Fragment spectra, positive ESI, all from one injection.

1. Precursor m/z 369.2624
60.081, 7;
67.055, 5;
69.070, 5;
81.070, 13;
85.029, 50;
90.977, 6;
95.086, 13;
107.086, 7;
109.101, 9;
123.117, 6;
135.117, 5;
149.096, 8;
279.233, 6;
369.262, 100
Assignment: Tentative composition C19H38NaO5+. (p = 0.54). RT = 264 s.
Peak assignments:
m/z 67.055 C5H7+
m/z 69.070 C5H9+
m/z 81.070 C6H9+
m/z 85.029 C4H5O2+
m/z 95.086 C7H11+
m/z 107.086 C8H11+
m/z 109.101 C8H13+
m/z 123.117 C9H15+
m/z 135.117 C10H15+
m/z 149.096 C10H13O+
m/z 279.233 C18H31O2+ (CH7NaO3 lost)
m/z 369.262 C19H38NaO5+ (precursor)

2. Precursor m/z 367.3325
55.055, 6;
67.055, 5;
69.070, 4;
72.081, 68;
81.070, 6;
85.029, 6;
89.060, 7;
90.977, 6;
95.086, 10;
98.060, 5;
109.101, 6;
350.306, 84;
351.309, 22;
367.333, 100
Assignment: A weak lead: FA 18:2;O amide of putrescine, C22H42N2O2, [M+H]+. (p = 0.69). RT = 273 s.
Peak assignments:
m/z 55.055 C4H7+
m/z 67.055 C5H7+
m/z 69.070 C5H9+
m/z 72.081 C4H10N+
m/z 81.070 C6H9+
m/z 85.029 C4H5O2+
m/z 95.086 C7H11+
m/z 98.060 C5H8NO+
m/z 109.101 C8H13+
m/z 350.306 C22H40NO2+ (NH3 lost)
m/z 367.333 C22H43N2O2+ (precursor)

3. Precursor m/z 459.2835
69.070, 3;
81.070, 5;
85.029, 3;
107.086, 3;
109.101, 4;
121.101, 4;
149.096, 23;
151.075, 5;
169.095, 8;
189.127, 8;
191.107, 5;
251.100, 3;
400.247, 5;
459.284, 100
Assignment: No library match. Formula candidates: C24H40N2NaO5+ (score 0.09, explains 100%). Fragments with one fitting formula: 149.096 C10H13O+, 121.101 C9H13+, 109.101 C8H13+, 107.086 C8H11+, 85.029 C4H5O2+, 81.070 C6H9+, 69.070 C5H9+. RT = 253 s

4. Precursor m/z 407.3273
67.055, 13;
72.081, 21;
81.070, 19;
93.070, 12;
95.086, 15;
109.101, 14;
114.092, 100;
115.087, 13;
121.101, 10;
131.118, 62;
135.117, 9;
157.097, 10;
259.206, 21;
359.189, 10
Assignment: Likely formula C24H42N2O3 ([M+H]+, ion C24H43N2O3+). (p = 0.70). RT = 258 s.
Peak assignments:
m/z 67.055 C5H7+
m/z 72.081 C4H10N+
m/z 81.070 C6H9+
m/z 93.070 C7H9+
m/z 95.086 C7H11+
m/z 109.101 C8H13+
m/z 114.092 C6H12NO+
m/z 115.087 C5H11N2O+
m/z 121.101 C9H13+
m/z 131.118 C6H15N2O+
m/z 135.117 C10H15+
m/z 157.097 C7H13N2O2+
m/z 259.206 C18H27O+ (C6H16N2O2 lost)

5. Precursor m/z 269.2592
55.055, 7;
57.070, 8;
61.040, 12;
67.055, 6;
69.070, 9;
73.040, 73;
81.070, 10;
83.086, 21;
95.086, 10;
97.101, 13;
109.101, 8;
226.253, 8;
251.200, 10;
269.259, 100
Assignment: Likely formula C16H32N2O ([M+H]+, ion C16H33N2O+). (p = 0.79). RT = 276 s.
Peak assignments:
m/z 55.055 C4H7+
m/z 57.070 C4H9+
m/z 67.055 C5H7+
m/z 69.070 C5H9+
m/z 73.040 C2H5N2O+ (C14H28 lost)
m/z 81.070 C6H9+ (C10H24N2O lost)
m/z 83.086 C6H11+ (C10H22N2O lost)
m/z 95.086 C7H11+ (C9H22N2O lost)
m/z 97.101 C7H13+ (C9H20N2O lost)
m/z 109.101 C8H13+ (C8H20N2O lost)
m/z 226.253 C15H32N+ (HNCO lost)
m/z 269.259 C16H33N2O+ (precursor)

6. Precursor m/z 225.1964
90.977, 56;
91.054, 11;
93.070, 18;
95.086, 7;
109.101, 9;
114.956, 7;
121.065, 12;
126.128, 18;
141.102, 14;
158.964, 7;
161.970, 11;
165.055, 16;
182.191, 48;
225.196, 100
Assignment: Likely formula C13H24N2O ([M+H]+, ion C13H25N2O+). This scan alone may not settle the call. (p = 0.88). RT = 260 s.
Peak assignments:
m/z 91.054 C7H7+ (C6H18N2O lost)
m/z 93.070 C7H9+ (C6H16N2O lost)
m/z 95.086 C7H11+ (C6H14N2O lost)
m/z 109.101 C8H13+ (C5H12N2O lost)
m/z 121.065 C8H9O+ (C5H16N2 lost)
m/z 126.128 C8H16N+ (C5H9NO lost)
m/z 141.102 C7H13N2O+ (C6H12 lost)
m/z 182.191 C12H24N+ (HNCO lost)
m/z 225.196 C13H25N2O+ (precursor)

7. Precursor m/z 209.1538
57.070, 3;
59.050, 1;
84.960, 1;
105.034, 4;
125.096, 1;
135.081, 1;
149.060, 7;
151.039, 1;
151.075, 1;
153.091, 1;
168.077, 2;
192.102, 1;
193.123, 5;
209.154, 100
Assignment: Tentative composition C13H21O2+. This scan alone may not settle the call. (p = 0.83). RT = 259 s.
Structure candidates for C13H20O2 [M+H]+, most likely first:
CC(=O)C=CC12OC1(C)CCCC2(C)C: 0.15
not listed: 0.85
Peak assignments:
m/z 57.070 C4H9+ (C9H12O2 lost)
m/z 59.050 C3H7O+ (C10H14O lost)
m/z 105.034 C7H5O+ (C6H16O lost)
m/z 125.096 C8H13O+ (C5H8O lost)
m/z 135.081 C9H11O+ (C4H10O lost)
m/z 151.075 C9H11O2+ (C4H10 lost)
m/z 153.091 C9H13O2+ (C4H8 lost)
m/z 193.123 C12H17O2+ (CH4 lost)
m/z 209.154 C13H21O2+ (precursor)

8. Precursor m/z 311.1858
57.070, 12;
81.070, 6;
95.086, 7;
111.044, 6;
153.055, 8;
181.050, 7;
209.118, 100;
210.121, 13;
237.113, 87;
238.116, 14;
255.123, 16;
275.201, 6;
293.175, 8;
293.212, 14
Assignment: Likely formula C17H26O5 ([M+H]+, ion C17H27O5+). (p = 0.88). RT = 263 s.
Peak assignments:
m/z 57.070 C4H9+
m/z 81.070 C6H9+
m/z 95.086 C7H11+
m/z 111.044 C6H7O2+
m/z 153.055 C8H9O3+ (C9H18O2 lost)
m/z 181.050 C9H9O4+ (C8H18O lost)
m/z 209.118 C12H17O3+ (C5H10O2 lost)
m/z 237.113 C13H17O4+ (C4H10O lost)
m/z 255.123 C13H19O5+ (C4H8 lost)
m/z 293.175 C17H25O4+ (H2O lost)

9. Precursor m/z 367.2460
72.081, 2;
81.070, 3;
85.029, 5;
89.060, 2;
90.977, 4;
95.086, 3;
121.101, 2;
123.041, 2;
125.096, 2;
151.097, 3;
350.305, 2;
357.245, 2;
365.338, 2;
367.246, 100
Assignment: Tentatively bempedoic acid, CC(C)(CCCCCC(O)CCCCCC(C)(C)C(=O)O)C(=O)O or a related isomer (C19H36O5, [M+Na]+). This scan alone may not settle the call. (p = 0.55). RT = 269 s.
Structure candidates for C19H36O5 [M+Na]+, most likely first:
bempedoic acid, CC(C)(CCCCCC(O)CCCCCC(C)(C)C(=O)O)C(=O)O: 0.55
not listed: 0.45
Peak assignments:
m/z 81.070 C6H9+
m/z 85.029 C4H5O2+
m/z 95.086 C7H11+
m/z 121.101 C9H13+
m/z 123.041 C5H8NaO2+
m/z 125.096 C8H13O+
m/z 151.097 C6H15O4+
m/z 367.246 C19H36NaO5+ (precursor)

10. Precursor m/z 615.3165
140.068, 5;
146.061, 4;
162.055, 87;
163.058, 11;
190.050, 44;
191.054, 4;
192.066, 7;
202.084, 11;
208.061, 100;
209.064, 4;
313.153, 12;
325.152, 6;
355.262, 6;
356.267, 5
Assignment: [M+Na]+ of C33H44N4O6; best candidate, uncertain: Urobilinogen, CCC1=C(C)C(Cc2[nH]c(Cc3[nH]c(CC4NC(=O)C(C)=C4CC)c(C)c3CCC(=O)O)c(CCC(=O)O)c2C)NC1=O. Likely class: Tetrapyrroles and derivatives. This scan alone may not settle the call. (p = 0.69). RT = 261 s.
Structure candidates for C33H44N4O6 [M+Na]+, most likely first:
Urobilinogen, CCC1=C(C)C(Cc2[nH]c(Cc3[nH]c(CC4NC(=O)C(C)=C4CC)c(C)c3CCC(=O)O)c(CCC(=O)O)c2C)NC1=O: 0.69
CCC1=C(C)C(Cc2[nH]c(Cc3[nH]c(CC4NC(=O)C(CC)=C4C)c(C)c3CCC(=O)O)c(CCC(=O)O)c2C)NC1=O: 0.07
not listed: 0.24
Peak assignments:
m/z 140.068 C5H11NNaO2+
m/z 162.055 C9H8NO2+
m/z 190.050 C10H8NO3+
m/z 192.066 C10H10NO3+
m/z 202.084 C10H13NNaO2+
m/z 208.061 C10H10NO4+
m/z 313.153 C16H22N2NaO3+
m/z 356.267 C20H35N3NaO+

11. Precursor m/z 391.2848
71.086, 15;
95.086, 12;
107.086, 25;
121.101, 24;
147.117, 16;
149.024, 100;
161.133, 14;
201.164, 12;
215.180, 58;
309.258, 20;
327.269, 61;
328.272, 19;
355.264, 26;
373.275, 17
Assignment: Likely 12-Ketolithocholic acid, CC(CCC(=O)O)C1CCC2C3CCC4CC(O)CCC4(C)C3CC(=O)C12C or a close isomer (C24H38O4, [M+H]+). Likely class: Steroids and steroid derivatives. (p = 0.81). RT = 255 s.
Structure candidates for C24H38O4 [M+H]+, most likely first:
12-Ketolithocholic acid, CC(CCC(=O)O)C1CCC2C3CCC4CC(O)CCC4(C)C3CC(=O)C12C: 0.17
7beta-Hydroxy-12-oxo-5beta-cholan-24-oic Acid, CC(CCC(=O)O)C1CCC2C3C(O)CC4CCCCC4(C)C3CC(=O)C12C: 0.10
3beta-Hydroxy-11-oxo-5beta-cholan-24-oic Acid, CC(CCC(=O)O)C1CCC2C3CCC4CC(O)CCC4(C)C3C(=O)CC12C: 0.09
not listed: 0.64
Peak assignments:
m/z 71.086 C5H11+
m/z 95.086 C7H11+
m/z 107.086 C8H11+
m/z 121.101 C9H13+
m/z 147.117 C11H15+
m/z 149.024 C8H5O3+
m/z 161.133 C12H17+
m/z 201.164 C15H21+ (C9H18O4 lost)
m/z 215.180 C16H23+ (C8H16O4 lost)
m/z 309.258 C23H33+ (CH6O4 lost)
m/z 327.269 C23H35O+ (CH2O2 + H2O lost)
m/z 355.264 C24H35O2+ (2 H2O lost)
m/z 373.275 C24H37O3+ (H2O lost)

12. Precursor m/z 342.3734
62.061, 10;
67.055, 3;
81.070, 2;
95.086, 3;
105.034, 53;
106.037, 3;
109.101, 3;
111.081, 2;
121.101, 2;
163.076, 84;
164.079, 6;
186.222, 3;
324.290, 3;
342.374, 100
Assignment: Likely formula C22H48NO ([M]+, ion C22H48NO+). RT = 276 s

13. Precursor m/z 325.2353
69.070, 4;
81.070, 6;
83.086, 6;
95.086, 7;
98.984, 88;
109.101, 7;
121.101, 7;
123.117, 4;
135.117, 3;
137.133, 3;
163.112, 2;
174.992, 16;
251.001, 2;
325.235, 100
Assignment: Tentative composition C17H34NaO4+. This scan alone may not settle the call. RT = 265 s

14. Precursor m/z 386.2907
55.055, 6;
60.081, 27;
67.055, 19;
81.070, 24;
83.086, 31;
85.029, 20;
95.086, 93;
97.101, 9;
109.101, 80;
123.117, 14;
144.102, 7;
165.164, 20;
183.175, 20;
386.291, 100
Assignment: Likely formula C21H39NO5 ([M+H]+, ion C21H40NO5+). (p = 0.84). RT = 252 s.
Peak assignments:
m/z 55.055 C4H7+
m/z 60.081 C3H10N+
m/z 67.055 C5H7+
m/z 81.070 C6H9+
m/z 83.086 C6H11+
m/z 85.029 C4H5O2+
m/z 95.086 C7H11+
m/z 97.101 C7H13+
m/z 109.101 C8H13+
m/z 123.117 C9H15+
m/z 144.102 C7H14NO2+
m/z 165.164 C12H21+
m/z 183.175 C12H23O+
m/z 386.291 C21H40NO5+ (precursor)

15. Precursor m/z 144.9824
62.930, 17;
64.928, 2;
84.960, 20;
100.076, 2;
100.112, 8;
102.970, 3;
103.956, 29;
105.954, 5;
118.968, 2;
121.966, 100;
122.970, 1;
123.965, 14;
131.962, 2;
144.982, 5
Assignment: Reads as inorganic or metal-containing ion. (p = 0.80). RT = 267 s

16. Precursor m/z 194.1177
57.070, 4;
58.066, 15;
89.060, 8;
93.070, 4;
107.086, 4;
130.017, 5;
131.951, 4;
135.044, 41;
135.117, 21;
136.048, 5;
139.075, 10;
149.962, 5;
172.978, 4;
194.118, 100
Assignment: Tentative composition C11H16NO2+. (p = 0.80). RT = 275 s.
Structure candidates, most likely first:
(3-carboxyphenyl)methyl-trimethylazanium, C[N+](C)(C)Cc1cccc(C(=O)O)c1 as [M]+: 0.30
(4-carboxyphenyl)methyl-trimethylazanium, C[N+](C)(C)Cc1ccc(C(=O)O)cc1 as [M]+: 0.17
1,3-Benzodioxolylbutanamine, CCC(N)Cc1ccc2c(c1)OCO2 as [M+H]+: 0.07
not listed: 0.46
Peak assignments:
m/z 57.070 C4H9+ (C7H7NO2 lost)
m/z 58.066 C3H8N+ (C8H8O2 lost)
m/z 93.070 C7H9+ (C4H7NO2 lost)
m/z 107.086 C8H11+ (C3H5NO2 lost)
m/z 135.044 C8H7O2+ (C3H9N lost)
m/z 135.117 C10H15+ (CHNO2 lost)
m/z 139.075 C8H11O2+ (C3H5N lost)
m/z 194.118 C11H16NO2+ (precursor)

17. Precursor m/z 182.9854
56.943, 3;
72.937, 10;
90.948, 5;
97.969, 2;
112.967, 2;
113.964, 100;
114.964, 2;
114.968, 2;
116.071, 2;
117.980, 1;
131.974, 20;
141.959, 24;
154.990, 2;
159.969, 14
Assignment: Reads as inorganic or metal-containing ion. (p = 0.80). RT = 262 s

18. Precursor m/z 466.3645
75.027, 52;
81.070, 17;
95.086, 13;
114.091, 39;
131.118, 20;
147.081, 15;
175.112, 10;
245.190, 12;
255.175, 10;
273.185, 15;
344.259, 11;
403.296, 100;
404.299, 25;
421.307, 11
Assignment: Tentative composition C26H48N3O4+. Another ion of the same compound would help confirm this. (p = 0.52). RT = 267 s.
Peak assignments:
m/z 81.070 C6H9+
m/z 95.086 C7H11+
m/z 114.091 C6H12NO+
m/z 131.118 C6H15N2O+
m/z 147.081 C10H11O+
m/z 175.112 C12H15O+
m/z 245.190 C17H25O+
m/z 255.175 C18H23O+
m/z 403.296 C24H39N2O3+ (C2H9NO lost)
m/z 421.307 C24H41N2O4+ (C2H7N lost)

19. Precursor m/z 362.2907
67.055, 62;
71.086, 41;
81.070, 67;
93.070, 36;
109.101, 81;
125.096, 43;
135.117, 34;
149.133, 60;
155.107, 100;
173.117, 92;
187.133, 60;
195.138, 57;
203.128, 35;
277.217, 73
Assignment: Likely formula C19H36O5 ([M+NH4]+, ion C19H40NO5+). Likely class: Fatty Acyls. (p = 0.97). RT = 254 s.
Peak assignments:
m/z 67.055 C5H7+
m/z 71.086 C5H11+
m/z 81.070 C6H9+
m/z 93.070 C7H9+
m/z 109.101 C8H13+
m/z 125.096 C8H13O+
m/z 135.117 C10H15+
m/z 149.133 C11H17+
m/z 155.107 C9H15O2+
m/z 173.117 C9H17O3+ (C10H23NO2 lost)
m/z 187.133 C10H19O3+ (C9H21NO2 lost)
m/z 195.138 C12H19O2+ (C7H21NO3 lost)
m/z 203.128 C10H19O4+ (C9H21NO lost)
m/z 277.217 C18H29O2+ (CH11NO3 lost)

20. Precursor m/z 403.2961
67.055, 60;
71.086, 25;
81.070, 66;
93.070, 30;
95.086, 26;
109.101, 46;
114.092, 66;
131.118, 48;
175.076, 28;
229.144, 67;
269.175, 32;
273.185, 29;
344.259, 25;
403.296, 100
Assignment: Tentative composition C24H39N2O3+. Another ion of the same compound would help confirm this. (p = 0.85). RT = 261 s.
Peak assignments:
m/z 67.055 C5H7+
m/z 71.086 C5H11+
m/z 81.070 C6H9+
m/z 93.070 C7H9+
m/z 95.086 C7H11+
m/z 109.101 C8H13+
m/z 114.092 C6H12NO+
m/z 131.118 C6H15N2O+
m/z 175.076 C11H11O2+
m/z 273.185 C18H25O2+ (C6H14N2O lost)
m/z 344.259 C22H34NO2+ (C2H5NO lost)
m/z 403.296 C24H39N2O3+ (precursor)

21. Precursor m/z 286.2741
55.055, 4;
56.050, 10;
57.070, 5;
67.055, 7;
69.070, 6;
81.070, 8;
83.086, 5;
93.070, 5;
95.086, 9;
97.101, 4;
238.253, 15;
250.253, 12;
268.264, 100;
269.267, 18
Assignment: Likely formula C17H35NO2 ([M+H]+, ion C17H36NO2+). Likely class: Organooxygen compounds. (p = 0.97). RT = 270 s.
Peak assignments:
m/z 55.055 C4H7+
m/z 56.050 C3H6N+
m/z 57.070 C4H9+
m/z 67.055 C5H7+
m/z 69.070 C5H9+
m/z 81.070 C6H9+
m/z 83.086 C6H11+
m/z 93.070 C7H9+ (C10H27NO2 lost)
m/z 95.086 C7H11+ (C10H25NO2 lost)
m/z 97.101 C7H13+ (C10H23NO2 lost)
m/z 238.253 C16H32N+ (CH4O2 lost)
m/z 250.253 C17H32N+ (2 H2O lost)
m/z 268.264 C17H34NO+ (H2O lost)

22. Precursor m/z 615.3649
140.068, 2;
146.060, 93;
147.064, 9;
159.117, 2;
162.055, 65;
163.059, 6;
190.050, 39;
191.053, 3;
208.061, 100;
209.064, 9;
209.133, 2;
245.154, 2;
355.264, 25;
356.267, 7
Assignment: Tentative composition C34H51N2O8+. (p = 0.65). RT = 277 s.
Peak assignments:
m/z 146.060 C9H8NO+
m/z 162.055 C9H8NO2+
m/z 190.050 C10H8NO3+
m/z 208.061 C10H10NO4+
m/z 355.264 C24H35O2+

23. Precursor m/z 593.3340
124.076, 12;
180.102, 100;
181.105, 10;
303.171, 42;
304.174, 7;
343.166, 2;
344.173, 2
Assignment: [M+H]+ of C33H44N4O6; best candidate, uncertain: Urobilinogen, CCC1=C(C)C(Cc2[nH]c(Cc3[nH]c(CC4NC(=O)C(C)=C4CC)c(C)c3CCC(=O)O)c(CCC(=O)O)c2C)NC1=O. Likely class: Tetrapyrroles and derivatives. (p = 0.64). RT = 255 s.
Structure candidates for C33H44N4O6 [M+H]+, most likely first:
Urobilinogen, CCC1=C(C)C(Cc2[nH]c(Cc3[nH]c(CC4NC(=O)C(C)=C4CC)c(C)c3CCC(=O)O)c(CCC(=O)O)c2C)NC1=O: 0.64
CCC1=C(C)C(Cc2[nH]c(Cc3[nH]c(CC4NC(=O)C(CC)=C4C)c(C)c3CCC(=O)O)c(CCC(=O)O)c2C)NC1=O: 0.06
not listed: 0.30
Peak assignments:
m/z 124.076 C7H10NO+
m/z 180.102 C10H14NO2+
m/z 303.171 C17H23N2O3+

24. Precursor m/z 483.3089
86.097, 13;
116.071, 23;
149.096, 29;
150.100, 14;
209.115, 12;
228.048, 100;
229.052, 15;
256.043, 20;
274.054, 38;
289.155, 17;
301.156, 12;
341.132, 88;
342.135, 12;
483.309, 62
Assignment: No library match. No confident formula. Fragments with one fitting formula: 149.096 C10H13O+, 116.071 C5H10NO2+, 86.097 C5H12N+. RT = 273 s

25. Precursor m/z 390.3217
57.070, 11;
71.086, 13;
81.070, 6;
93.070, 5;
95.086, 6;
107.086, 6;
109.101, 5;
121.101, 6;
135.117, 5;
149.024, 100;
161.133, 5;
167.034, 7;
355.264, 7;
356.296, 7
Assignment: Tentative composition C21H44NO5+. The call may need more than this one scan. RT = 258 s

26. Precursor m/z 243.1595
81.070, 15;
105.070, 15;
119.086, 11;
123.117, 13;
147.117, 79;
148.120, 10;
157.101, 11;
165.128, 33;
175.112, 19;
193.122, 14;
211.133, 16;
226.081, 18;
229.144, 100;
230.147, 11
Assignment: A weak lead: FA 12:2;O2 methyl ester, C13H22O4, [M+H]+. (p = 0.54). RT = 256 s.
Peak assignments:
m/z 81.070 C6H9+ (C7H14O4 lost)
m/z 105.070 C8H9+ (C5H14O4 lost)
m/z 119.086 C9H11+ (C4H12O4 lost)
m/z 123.117 C9H15+ (C4H8O4 lost)
m/z 147.117 C11H15+ (C2H8O4 lost)
m/z 157.101 C12H13+ (CH10O4 lost)
m/z 165.128 C11H17O+ (C2H6O3 lost)
m/z 175.112 C12H15O+ (CH8O3 lost)
m/z 193.122 C12H17O2+ (CH6O2 lost)
m/z 211.133 C12H19O3+ (CH4O lost)
m/z 229.144 C12H21O4+ (CH2 lost)

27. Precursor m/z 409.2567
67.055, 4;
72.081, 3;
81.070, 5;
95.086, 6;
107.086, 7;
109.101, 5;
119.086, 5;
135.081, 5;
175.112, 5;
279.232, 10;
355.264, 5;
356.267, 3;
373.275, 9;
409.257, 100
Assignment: Likely formula C21H38O6 ([M+Na]+, ion C21H38NaO6+). Another ion of the same compound would help confirm this. (p = 0.89). RT = 261 s.
Peak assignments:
m/z 67.055 C5H7+
m/z 81.070 C6H9+
m/z 95.086 C7H11+
m/z 107.086 C8H11+
m/z 109.101 C8H13+
m/z 119.086 C9H11+
m/z 135.081 C9H11O+
m/z 175.112 C12H15O+
m/z 279.232 C18H31O2+ (C3H7NaO4 lost)
m/z 409.257 C21H38NaO6+ (precursor)

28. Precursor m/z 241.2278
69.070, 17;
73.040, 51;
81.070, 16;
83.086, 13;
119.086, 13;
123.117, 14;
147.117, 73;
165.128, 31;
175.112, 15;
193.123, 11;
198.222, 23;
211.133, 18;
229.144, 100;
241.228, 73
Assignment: Tentative composition C14H29N2O+. This scan alone may not settle the call. Much of the strong signal is not assigned to this ion. RT = 255 s

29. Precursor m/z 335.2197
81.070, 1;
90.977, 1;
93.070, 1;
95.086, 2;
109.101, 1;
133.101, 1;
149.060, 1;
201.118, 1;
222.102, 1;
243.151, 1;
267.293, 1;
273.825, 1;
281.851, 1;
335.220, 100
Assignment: The ion is C18H32NaO4+. This scan alone may not settle the call. RT = 268 s

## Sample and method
Organism: Mus musculus
Mass spectrometer: Q Exactive
Method: C18 positive mode DDA Q Exactive
Material: feces
Data set: Maternal Infant Mouse Antibiotics
Tags: antibiotics, milk
